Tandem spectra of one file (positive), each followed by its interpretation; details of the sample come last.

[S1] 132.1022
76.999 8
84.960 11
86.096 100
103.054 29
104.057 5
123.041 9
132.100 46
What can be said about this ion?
[M+H]+ of C6H13NO2; a weak lead is Leucine, CC(C)CC(N)C(=O)O or something close to it. (p = 0.60). RT 1.0 min.
Ranked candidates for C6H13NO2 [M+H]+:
  Leucine, CC(C)CC(N)C(=O)O, p=60%
  Isoleucine, CCC(C)C(N)C(=O)O, p=5%
  none of these, p=35%
Peak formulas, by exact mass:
  m/z 86.096 C5H12N+ loss of CH2O2

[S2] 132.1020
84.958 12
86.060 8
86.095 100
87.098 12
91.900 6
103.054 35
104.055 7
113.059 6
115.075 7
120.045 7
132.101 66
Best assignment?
[M+H]+ of C6H13NO2; a weak lead is Leucine, CC(C)CC(N)C(=O)O or something close to it. A better scan would help confirm this. (p = 0.54). RT 1.1 min.
Ranked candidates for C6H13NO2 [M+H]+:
  Leucine, CC(C)CC(N)C(=O)O, p=54%
  none of these, p=46%
Peak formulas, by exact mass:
  m/z 86.060 C4H8NO+ loss of C2H6O
  m/z 86.095 C5H12N+ loss of CH2O2
  m/z 115.075 C6H11O2+ loss of NH3
  m/z 132.101 C6H14NO2+ (precursor)

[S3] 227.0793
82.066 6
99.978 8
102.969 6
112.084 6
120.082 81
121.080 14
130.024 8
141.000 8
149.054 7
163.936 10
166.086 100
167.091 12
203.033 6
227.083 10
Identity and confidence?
Ion formula C11H12N2NaO2+; adduct and structure open. This ion alone may not settle the call. RT 1.2 min.

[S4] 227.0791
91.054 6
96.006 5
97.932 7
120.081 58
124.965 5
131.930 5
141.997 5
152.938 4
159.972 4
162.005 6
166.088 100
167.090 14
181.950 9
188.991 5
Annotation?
Ion formula C11H12N2NaO2+; adduct and structure open. This ion alone may not settle the call. RT 1.2 min.

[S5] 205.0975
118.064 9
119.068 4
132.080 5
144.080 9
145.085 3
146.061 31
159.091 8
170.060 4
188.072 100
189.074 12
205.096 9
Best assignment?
Ion formula C11H13N2O2+; adduct and structure open. A better scan would help confirm this. (p = 0.95). RT 1.2 min.
Ranked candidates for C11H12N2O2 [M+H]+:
  Tryptophan, NC(Cc1c[nH]c2ccccc12)C(=O)O, p=17%
  2-(1H-indol-3-ylmethylamino)acetic acid, O=C(O)CNCc1c[nH]c2ccccc12, p=8%
  none of these, p=75%
Peak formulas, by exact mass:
  m/z 132.080 C9H10N+ loss of C2H3NO2
  m/z 146.061 C9H8NO+ loss of C2H5NO
  m/z 159.091 C10H11N2+ loss of CH2O2
  m/z 170.060 C11H8NO+ loss of H2O + NH3
  m/z 188.072 C11H10NO2+ loss of NH3
  m/z 205.096 C11H13N2O2+ (precursor)

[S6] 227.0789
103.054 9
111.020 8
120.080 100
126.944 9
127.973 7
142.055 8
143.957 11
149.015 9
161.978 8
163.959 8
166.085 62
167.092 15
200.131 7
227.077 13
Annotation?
C11H12N2NaO2+; most likely C11H12N2O2 as [M+Na]+. No structure assigned. This ion alone may not settle the call. (p = 0.80). RT 1.2 min.
Peak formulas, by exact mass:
  m/z 103.054 C8H7+
  m/z 120.080 C8H10N+
  m/z 227.077 C11H12N2NaO2+ (precursor)

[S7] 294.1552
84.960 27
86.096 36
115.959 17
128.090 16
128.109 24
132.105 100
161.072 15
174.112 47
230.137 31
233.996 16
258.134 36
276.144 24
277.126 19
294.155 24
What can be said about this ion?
Best ion formula, uncertain: C12H24NO7+. Much of the strong signal is not assigned to this ion. RT 1.3 min.

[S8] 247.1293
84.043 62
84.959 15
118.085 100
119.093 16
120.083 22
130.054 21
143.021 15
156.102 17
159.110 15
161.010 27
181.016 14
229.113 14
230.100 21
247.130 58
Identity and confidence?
Ion formula C10H19N2O5+; adduct and structure open. A better scan would help confirm this. RT 1.3 min.

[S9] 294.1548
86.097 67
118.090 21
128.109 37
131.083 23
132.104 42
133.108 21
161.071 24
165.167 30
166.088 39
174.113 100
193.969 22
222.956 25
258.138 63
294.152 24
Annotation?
Best ion formula, uncertain: C12H24NO7+. Much of the strong signal is not assigned to this ion. RT 1.3 min.

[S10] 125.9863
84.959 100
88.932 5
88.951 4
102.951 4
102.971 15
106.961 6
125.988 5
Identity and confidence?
Likely inorganic or metal-containing ion. (p = 0.80). RT 1.4 min.

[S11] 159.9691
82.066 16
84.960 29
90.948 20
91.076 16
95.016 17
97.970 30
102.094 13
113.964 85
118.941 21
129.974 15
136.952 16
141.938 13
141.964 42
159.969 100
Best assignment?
Likely inorganic or metal-containing ion. (p = 0.65). RT 1.6 min.

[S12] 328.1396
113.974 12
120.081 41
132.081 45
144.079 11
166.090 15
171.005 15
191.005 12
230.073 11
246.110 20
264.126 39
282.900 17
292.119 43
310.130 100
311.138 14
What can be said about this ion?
C15H22NO7+; most likely C15H21NO7 as [M+H]+. No structure assigned. RT 1.6 min.

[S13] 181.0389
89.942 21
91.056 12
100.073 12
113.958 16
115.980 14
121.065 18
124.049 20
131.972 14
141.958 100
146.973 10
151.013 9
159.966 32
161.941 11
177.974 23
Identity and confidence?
Likely inorganic or metal-containing ion. (p = 0.65). RT 1.6 min.

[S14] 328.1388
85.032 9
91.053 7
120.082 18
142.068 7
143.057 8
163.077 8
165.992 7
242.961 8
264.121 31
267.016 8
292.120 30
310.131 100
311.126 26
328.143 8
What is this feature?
C15H22NO7+; most likely C15H21NO7 as [M+H]+. No structure assigned. RT 1.6 min.

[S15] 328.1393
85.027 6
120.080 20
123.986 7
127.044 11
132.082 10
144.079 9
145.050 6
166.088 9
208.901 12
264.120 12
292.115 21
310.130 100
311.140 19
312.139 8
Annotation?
C15H22NO7+; most likely C15H21NO7 as [M+H]+. No structure assigned. RT 1.6 min.

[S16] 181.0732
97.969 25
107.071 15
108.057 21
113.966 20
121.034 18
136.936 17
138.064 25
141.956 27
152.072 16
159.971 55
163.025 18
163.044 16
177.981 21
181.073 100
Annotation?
Likely inorganic or metal-containing ion. A better scan would help confirm this. (p = 0.78). RT 1.6 min.

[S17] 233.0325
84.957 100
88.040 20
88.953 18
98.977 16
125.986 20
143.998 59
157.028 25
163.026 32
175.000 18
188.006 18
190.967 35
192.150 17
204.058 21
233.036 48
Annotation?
Best ion formula, uncertain: C9H10KN2O3+. RT 1.6 min.

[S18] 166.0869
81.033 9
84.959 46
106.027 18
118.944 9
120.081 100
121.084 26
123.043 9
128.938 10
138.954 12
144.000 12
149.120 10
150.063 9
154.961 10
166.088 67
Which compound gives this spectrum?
Mass differences fit CH2O2 to 120.081. Small ions: 120.081 C8H10N+, 81.033 C5H5O+. Often a marker: 120.081 (phenylalanine immonium); isomers are possible. No formula scored well. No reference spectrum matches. RT 1.6 min.

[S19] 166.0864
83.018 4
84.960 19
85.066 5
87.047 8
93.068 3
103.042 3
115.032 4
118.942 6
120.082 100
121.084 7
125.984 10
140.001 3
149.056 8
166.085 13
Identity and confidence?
Ion formula C9H12NO2+; adduct and structure open. (p = 1.00). RT 1.7 min.
Ranked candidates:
  Cinnamic acid, O=C(O)C=Cc1ccccc1 as [M+NH4]+, p=23%
  Phenylalanine, NC(Cc1ccccc1)C(=O)O as [M+H]+, p=3%
  none of these, p=74%
Peak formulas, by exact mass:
  m/z 120.082 C8H10N+ loss of CH2O2
  m/z 166.085 C9H12NO2+ (precursor)

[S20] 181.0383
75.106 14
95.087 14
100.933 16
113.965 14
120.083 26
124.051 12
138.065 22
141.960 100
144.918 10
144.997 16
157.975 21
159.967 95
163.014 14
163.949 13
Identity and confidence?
Likely inorganic or metal-containing ion. (p = 0.65). RT 1.7 min.

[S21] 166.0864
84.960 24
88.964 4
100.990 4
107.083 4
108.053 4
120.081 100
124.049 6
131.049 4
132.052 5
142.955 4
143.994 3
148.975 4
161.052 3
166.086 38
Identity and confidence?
Likely Phenylalanine, NC(Cc1ccccc1)C(=O)O (C9H11NO2, [M+H]+). Class: Carboxylic acids and derivatives. A better scan would help confirm this. (p = 0.85). RT 1.7 min.
Ranked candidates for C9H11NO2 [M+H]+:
  Phenylalanine, NC(Cc1ccccc1)C(=O)O, p=85%
  none of these, p=15%
Peak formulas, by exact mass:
  m/z 120.081 C8H10N+ phenylalanine immonium
  m/z 131.049 C9H7O+ loss of H2O + NH3
  m/z 166.086 C9H12NO2+ (precursor)

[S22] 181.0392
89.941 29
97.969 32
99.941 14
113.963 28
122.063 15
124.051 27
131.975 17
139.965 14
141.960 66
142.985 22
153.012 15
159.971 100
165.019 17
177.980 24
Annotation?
Likely inorganic or metal-containing ion. (p = 0.65). RT 1.7 min.

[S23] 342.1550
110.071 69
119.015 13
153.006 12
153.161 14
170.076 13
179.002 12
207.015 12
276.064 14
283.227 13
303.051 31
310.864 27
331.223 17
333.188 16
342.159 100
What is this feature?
Small ions: 110.071 C5H8N3+. Often a marker: 110.071 (histidine immonium); isomers are possible. No formula scored well. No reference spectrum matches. RT 1.7 min.

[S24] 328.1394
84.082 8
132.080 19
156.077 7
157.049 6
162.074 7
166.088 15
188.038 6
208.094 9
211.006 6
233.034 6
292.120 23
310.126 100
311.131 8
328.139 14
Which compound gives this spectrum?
C15H22NO7+; most likely C15H21NO7 as [M+H]+. No structure assigned. RT 1.8 min.

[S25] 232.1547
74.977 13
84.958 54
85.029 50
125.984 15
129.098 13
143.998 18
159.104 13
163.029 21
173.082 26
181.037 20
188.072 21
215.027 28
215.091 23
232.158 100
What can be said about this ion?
Mass differences fit C3H9N to 173.082. Small ions: 85.029 C4H5O2+. No formula scored well. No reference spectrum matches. RT 1.8 min.

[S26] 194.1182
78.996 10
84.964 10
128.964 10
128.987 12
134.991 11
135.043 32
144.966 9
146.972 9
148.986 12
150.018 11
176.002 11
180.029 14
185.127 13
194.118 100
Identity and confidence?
Best ion formula, uncertain: C11H16NO2+. A better scan would help confirm this. RT 1.8 min.

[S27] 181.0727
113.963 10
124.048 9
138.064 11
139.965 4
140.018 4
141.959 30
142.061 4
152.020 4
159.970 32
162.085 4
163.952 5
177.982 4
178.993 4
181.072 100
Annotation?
Best ion formula, uncertain: C7H9N4O2+. A better scan would help confirm this. RT 1.9 min.

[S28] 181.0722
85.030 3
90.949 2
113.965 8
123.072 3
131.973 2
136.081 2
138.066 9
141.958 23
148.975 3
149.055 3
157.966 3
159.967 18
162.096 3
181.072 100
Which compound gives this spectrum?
Ion formula C7H9N4O2+; adduct and structure open. A better scan would help confirm this. RT 1.9 min.

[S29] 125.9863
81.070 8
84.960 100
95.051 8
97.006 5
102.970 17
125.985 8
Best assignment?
Likely calcium adduct ion: CaC3H4NO2+. (p = 0.65). RT 1.9 min.

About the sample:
Organism or sample type: Homo sapiens
MS platform: maXis 4G
Preparation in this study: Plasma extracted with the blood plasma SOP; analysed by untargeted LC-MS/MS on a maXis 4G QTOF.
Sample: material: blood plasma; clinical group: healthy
Project: Nobel twin study blood plasma
